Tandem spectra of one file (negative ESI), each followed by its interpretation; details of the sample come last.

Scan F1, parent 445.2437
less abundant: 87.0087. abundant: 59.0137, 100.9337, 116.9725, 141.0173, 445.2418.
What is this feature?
Unassigned. The spectrum may be mixed. Observed at 26.4 min. Energy setting: 30.

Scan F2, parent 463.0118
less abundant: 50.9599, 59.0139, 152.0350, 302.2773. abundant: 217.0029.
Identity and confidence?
Unknown. The spectrum may be mixed. Observed at 26.4 min. Energy setting: 30.

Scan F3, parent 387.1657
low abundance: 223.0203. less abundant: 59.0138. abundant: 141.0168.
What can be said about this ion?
Best ion formula, uncertain: C18H27O9-. This ion alone may not settle the call. Some main peaks are unassigned, so the spectrum may be mixed. The spectrum may be mixed. Observed at 26.4 min. Energy setting: 30.

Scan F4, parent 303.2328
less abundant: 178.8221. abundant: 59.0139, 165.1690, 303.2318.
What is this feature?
The ion is C20H31O2-. A better scan would help confirm this. The spectrum may be mixed. Observed at 26.4 min. Energy setting: 30.
Peaks: 59.0139 C2H3O2-; 303.2318 precursor

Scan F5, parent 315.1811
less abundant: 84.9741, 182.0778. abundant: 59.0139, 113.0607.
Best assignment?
Best ion formula, uncertain: C16H27O6-. The spectrum may be mixed. Observed at 26.4 min. Energy setting: 30.
Peaks: 59.0139 C2H3O2-; 113.0607 C6H9O2-

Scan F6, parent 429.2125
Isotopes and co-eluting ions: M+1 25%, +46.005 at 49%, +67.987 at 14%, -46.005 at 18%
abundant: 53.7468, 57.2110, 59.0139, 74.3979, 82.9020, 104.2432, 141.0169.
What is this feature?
Best ion formula, uncertain: C21H33O9-. This ion alone may not settle the call. Some main peaks are unassigned, so the spectrum may be mixed. Observed at 26.4 min. Energy setting: 30.

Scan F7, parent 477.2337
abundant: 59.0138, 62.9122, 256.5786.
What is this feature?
Best ion formula, uncertain: C22H37O11-. A better scan would help confirm this. The spectrum may be mixed. Observed at 26.4 min. Energy setting: 30.
Peaks: 59.0138 C2H3O2-

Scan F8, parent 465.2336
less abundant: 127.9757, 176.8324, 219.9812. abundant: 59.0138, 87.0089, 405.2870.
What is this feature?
Best ion formula, uncertain: C21H37O11-. A better scan would help confirm this. The spectrum may be mixed. Observed at 26.4 min. Energy setting: 30.
Peaks: 59.0138 C2H3O2-; 87.0089 C3H3O3-; 127.9757 C4O5-•

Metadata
Mass spectrometer: Thermo Orbitrap ID-X Tribrid
Preparation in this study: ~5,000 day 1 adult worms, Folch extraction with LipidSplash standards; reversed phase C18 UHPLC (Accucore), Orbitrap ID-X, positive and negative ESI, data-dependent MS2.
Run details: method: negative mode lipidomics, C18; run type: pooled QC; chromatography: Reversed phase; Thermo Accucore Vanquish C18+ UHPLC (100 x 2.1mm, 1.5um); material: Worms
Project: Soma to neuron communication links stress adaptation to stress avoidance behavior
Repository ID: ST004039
